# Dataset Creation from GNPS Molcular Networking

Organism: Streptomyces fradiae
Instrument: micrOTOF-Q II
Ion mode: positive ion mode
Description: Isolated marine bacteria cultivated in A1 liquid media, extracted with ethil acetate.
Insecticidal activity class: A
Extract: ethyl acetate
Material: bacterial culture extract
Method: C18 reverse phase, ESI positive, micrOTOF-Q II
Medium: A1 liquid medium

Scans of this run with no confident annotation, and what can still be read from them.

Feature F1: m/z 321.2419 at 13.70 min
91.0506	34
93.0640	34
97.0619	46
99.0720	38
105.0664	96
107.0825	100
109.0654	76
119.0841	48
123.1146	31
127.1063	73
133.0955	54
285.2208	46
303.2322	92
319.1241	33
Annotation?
Best ion formula, uncertain: C20H33O3+. Much of the strong signal is not assigned to this ion.

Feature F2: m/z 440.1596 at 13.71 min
96.0395	4
111.0443	2 (C6H7O2+)
126.0514	2
138.0537	5 (C7H8NO2+)
268.0961	5 (C16H14NO3+)
269.1068	39 (C19H13N2+)
270.1106	5
283.0904	2
295.1161	2
312.1174	2
397.1497	13 (C25H21N2O3+ loss of HNCO)
398.1525	4
423.0501	2
440.1593	100 (precursor)
Identity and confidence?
[M+H]+ of C26H21N3O4; best candidate, uncertain: Lestaurtinib, CC12OC(CC1(O)CO)n1c3ccccc3c3c4c(c5c6ccccc6n2c5c31)CNC4=O. Class: Indoles and derivatives.
Possible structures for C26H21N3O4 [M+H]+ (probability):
  Lestaurtinib, CC12OC(CC1(O)CO)n1c3ccccc3c3c4c(c5c6ccccc6n2c5c31)CNC4=O (0.58)
  CC12OCC(n3c4ccccc4c4c5c(c6c7ccccc7n1c6c43)CNC5=O)C2(O)CO (0.09)
  CC12OC(CC(O)C1O)n1c3ccccc3c3c4c(c5c6ccccc6n2c5c31)CNC4=O (0.04)
  O=C1NCc2c1c1c3ccccc3n3c1c1c2c2ccccc2n1C1OC3CC1(O)CCO (0.04)
  not listed (0.25)

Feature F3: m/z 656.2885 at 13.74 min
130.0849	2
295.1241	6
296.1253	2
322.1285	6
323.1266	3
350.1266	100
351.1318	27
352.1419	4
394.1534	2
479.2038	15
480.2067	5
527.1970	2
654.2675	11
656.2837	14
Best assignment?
Candidate ion formulas, none certain: C31H46NO14+ (score 0.14, explains 100%); C38H42NO9+ (score 0.10, explains 100%).

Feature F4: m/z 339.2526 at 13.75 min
91.0493	18
97.0596	24
105.0664	37
107.0847	14 (C8H11+)
109.0652	31 (C7H9O+)
119.0873	14
125.0919	23
127.1095	14 (C8H15O+)
133.1026	14
151.1111	17 (C10H15O+)
285.2201	37 (C20H29O+ loss of 3 H2O)
303.2311	100 (C20H31O2+ loss of 2 H2O)
304.2298	12
321.2393	39 (C20H33O3+ loss of H2O)
What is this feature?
Ion C20H35O4+, likely [M+H]+ of C20H34O4; structure open.

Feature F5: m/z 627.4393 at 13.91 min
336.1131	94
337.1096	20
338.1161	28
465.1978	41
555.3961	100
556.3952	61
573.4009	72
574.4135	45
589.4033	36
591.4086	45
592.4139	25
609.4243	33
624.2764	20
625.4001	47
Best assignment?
Neutral losses: H2O to 609.4243, 3 H2O to 573.4009.

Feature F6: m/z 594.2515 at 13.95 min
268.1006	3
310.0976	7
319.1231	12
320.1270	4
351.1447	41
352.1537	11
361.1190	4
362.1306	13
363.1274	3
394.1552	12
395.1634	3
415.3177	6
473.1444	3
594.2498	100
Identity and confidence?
Candidate ion formulas, none certain: C24H40N3O14+ (score 0.10, explains 95%).

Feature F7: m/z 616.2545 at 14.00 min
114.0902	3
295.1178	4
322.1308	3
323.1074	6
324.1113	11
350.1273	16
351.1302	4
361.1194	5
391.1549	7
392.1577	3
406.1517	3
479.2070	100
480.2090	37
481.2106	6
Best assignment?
Candidate ion formulas, none certain: C35H38NO9+ (score 0.11, explains 100%).

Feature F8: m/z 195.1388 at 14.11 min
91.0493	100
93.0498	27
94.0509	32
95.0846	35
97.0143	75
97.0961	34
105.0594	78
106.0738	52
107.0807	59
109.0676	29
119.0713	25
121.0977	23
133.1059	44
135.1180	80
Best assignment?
Neutral losses: C2H4O2 to 135.1180. Fragments with one fitting formula: 135.1180 C10H15+.

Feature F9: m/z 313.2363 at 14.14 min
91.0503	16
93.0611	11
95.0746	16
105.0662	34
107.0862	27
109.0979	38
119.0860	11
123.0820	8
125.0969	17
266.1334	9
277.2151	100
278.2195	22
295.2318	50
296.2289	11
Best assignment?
Ion C18H33O4+, likely [M+H]+ of C18H32O4; structure open. Much of the strong signal is not assigned to this ion.

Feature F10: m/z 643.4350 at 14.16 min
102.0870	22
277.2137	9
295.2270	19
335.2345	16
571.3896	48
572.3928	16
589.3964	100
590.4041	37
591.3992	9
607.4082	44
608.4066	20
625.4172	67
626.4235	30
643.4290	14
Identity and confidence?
Neutral losses: H2O to 625.4172, 2 H2O to 607.4082, 3 H2O to 589.3964.

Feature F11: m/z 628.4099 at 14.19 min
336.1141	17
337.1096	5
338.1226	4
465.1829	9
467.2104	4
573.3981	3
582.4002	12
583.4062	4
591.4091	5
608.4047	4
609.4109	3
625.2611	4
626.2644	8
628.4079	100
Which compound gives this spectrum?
Neutral losses: HF to 608.4047, CH2O2 to 582.4002.

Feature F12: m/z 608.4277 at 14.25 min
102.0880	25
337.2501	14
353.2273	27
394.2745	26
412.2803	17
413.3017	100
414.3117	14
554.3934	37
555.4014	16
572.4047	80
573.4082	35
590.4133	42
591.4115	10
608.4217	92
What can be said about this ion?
Neutral losses: H2O to 590.4133, 2 H2O to 572.4047, 3 H2O to 554.3934. Candidate ion formulas, none certain: C38H58NO5+ (score 0.62, explains 85%); C33H58N3O7+ (score 0.38, explains 88%). Assuming C38H58NO5+: fragments: 590.4133 C38H56NO4+, 572.4047 C38H54NO3+, 555.4014 C35H55O5+, 554.3934 C38H52NO2+, 414.3117 C30H40N+, 413.3017 C27H41O3+, 412.2803 C26H38NO3+, 394.2745 C26H36NO2+, 353.2273 C20H33O5+, 337.2501 C24H33O+.

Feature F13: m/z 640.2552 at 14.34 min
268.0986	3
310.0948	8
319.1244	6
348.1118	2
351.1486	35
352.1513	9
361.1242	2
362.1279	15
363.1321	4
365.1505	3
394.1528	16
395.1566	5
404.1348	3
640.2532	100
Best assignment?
Candidate ion formulas, none certain: C37H38NO9+ (score 0.09, explains 97%).

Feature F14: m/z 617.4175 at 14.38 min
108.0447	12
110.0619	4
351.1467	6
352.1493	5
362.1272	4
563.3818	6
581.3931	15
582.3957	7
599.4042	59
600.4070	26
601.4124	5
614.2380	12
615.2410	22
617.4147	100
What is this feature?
Neutral losses: H2O to 599.4042, 2 H2O to 581.3931.

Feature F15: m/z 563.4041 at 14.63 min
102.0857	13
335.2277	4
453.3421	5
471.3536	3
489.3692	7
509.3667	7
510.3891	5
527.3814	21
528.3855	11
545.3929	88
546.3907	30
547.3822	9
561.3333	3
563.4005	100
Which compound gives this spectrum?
Neutral losses: H2O to 545.3929, 2 H2O to 527.3814.

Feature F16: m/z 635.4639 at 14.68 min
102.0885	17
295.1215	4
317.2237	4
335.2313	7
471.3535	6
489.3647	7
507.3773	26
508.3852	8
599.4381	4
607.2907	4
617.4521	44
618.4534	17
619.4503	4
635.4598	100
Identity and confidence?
Neutral losses: H2O to 617.4521. Candidate ion formulas, none certain: C36H63N2O7+ (score 0.71, explains 78%). Top candidate: [M+H]+ of C36H62N2O7. Assuming C36H63N2O7+: peaks explained: 617.4521 C36H61N2O6+, 599.4381 C36H59N2O5+, 471.3535 C29H47N2O3+, 335.2313 C19H31N2O3+.

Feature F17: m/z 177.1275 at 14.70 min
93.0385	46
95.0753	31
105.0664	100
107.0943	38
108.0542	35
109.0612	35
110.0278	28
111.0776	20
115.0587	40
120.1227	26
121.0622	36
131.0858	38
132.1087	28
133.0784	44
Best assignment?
Neutral losses: C2H6O to 131.0858.

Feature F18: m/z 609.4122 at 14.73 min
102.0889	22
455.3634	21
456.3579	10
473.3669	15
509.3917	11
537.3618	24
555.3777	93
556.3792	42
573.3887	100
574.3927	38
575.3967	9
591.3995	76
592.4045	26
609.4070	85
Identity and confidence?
Neutral losses: H2O to 591.3995, 2 H2O to 573.3887, 3 H2O to 555.3777. Candidate ion formulas, none certain: C33H57N2O8+ (score 0.74, explains 89%). Top candidate: [M+H]+ of C33H56N2O8. Assuming C33H57N2O8+: assigned ions: 591.3995 C33H55N2O7+, 573.3887 C33H53N2O6+, 555.3777 C33H51N2O5+, 537.3618 C33H49N2O4+, 509.3917 C29H53N2O5+, 473.3669 C29H49N2O3+, 455.3634 C29H47N2O2+.

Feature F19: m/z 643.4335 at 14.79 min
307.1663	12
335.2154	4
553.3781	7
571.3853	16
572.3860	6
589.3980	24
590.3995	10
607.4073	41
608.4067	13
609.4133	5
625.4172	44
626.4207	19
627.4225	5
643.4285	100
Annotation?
Neutral losses: H2O to 625.4172, 2 H2O to 607.4073, 3 H2O to 589.3980.

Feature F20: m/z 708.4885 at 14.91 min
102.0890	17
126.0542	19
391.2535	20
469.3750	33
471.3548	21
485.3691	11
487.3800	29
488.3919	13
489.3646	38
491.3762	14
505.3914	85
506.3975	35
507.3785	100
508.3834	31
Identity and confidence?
Candidate ion formulas, none certain: C36H70NO12+ (score 0.15, explains 97%).

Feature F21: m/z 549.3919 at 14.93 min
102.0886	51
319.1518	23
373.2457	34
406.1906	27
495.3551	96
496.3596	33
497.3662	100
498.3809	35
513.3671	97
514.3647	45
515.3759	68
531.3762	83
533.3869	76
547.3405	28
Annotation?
Neutral losses: H2O to 531.3762, 2 H2O to 513.3671, 3 H2O to 495.3551.

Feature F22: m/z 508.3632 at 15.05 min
100.0731	28
101.0658	2
105.0706	3
319.2416	3
337.2525	9
338.2599	3
454.3312	100 (C29H44NO3+ loss of 3 H2O)
455.3336	30
456.3404	6
472.3416	36 (C29H46NO4+ loss of 2 H2O)
473.3435	10
490.3511	15 (C29H48NO5+ loss of H2O)
491.3543	4
508.3629	7 (precursor)
Which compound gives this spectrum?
Likely Val-CA, CC(C)C(NC(=O)CCC(C)C1CCC2C3C(O)CC4CC(O)CCC4(C)C3CC(O)C12C)C(=O)O or a close isomer (C29H49NO6, [M+H]+).

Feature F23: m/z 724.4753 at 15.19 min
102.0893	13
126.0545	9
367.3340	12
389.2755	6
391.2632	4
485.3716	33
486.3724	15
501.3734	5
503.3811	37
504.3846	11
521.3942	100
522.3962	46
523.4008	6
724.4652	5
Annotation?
Neutral losses: C8H13NO5 to 521.3942. Candidate ion formulas, none certain: C50H62NO3+ (score 0.09, explains 96%).

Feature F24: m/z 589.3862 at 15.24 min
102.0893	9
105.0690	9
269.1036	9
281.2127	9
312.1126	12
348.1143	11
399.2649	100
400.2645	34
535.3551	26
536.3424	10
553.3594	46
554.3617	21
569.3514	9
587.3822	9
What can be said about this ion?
Neutral losses: 2 H2O to 553.3594, 3 H2O to 535.3551.

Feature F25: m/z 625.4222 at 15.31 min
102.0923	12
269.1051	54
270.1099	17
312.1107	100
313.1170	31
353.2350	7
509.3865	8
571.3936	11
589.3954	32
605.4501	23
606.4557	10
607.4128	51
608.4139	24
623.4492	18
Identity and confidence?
Neutral losses: H2O to 607.4128, 2 H2O to 589.3954. Candidate ion formulas, none certain: C37H57N2O6+ (score 0.21, explains 77%).

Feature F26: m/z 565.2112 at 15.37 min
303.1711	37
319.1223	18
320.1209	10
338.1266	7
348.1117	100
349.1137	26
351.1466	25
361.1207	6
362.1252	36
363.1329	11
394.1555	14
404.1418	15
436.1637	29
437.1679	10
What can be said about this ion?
Neutral losses: C5H7NO3 to 436.1637, C8H13NO5 to 362.1252.

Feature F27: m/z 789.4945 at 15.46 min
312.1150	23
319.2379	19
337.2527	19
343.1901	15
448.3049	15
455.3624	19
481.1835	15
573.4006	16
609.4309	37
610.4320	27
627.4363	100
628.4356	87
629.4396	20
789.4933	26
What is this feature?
Neutral losses: C6H10O5 to 627.4363, C6H12O6 to 609.4309.

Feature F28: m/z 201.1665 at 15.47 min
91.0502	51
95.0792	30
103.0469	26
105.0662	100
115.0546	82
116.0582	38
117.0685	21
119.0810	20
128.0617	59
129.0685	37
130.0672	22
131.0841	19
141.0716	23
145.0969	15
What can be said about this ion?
Best ion formula, uncertain: C15H21+. This spectrum alone may not be enough to confirm it. Much of the strong signal is not assigned to this ion.

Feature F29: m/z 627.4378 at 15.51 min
102.0884	25
351.1455	22
573.4020	100 (C37H53N2O3+ loss of 3 H2O)
574.4067	43
589.3953	19
591.4131	91 (C37H55N2O4+ loss of 2 H2O)
592.4182	34
593.4190	13
607.4111	32
608.4049	18
609.4194	81 (C37H57N2O5+ loss of H2O)
610.4205	37
625.4122	50
627.4303	58 (precursor)
What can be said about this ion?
Best ion formula, uncertain: C37H59N2O6+.
